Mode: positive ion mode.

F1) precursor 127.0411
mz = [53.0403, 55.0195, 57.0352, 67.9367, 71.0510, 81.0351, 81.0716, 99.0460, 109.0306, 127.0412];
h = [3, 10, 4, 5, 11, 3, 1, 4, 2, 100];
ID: Neutral losses: H2O to 109.0306, CO to 99.0460, CH2O2 to 81.0351, C2H2O3 to 53.0403. Formula: undetermined. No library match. Observed at 950 s.

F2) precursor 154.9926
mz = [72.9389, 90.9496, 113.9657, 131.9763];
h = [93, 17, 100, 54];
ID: Reads as inorganic or metal-containing ion. Observed at 979 s.

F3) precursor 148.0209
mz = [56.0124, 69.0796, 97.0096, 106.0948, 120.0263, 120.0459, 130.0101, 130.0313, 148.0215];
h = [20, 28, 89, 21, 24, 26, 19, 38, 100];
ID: Neutral losses: H2O to 130.0101, CO to 120.0263. Formula: undetermined. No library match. Observed at 1068 s.

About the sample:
Organism: Homo sapiens
Study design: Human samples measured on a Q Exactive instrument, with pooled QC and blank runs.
Method: Q Exactive
Project: data grenoble-08-06-2020-blabla
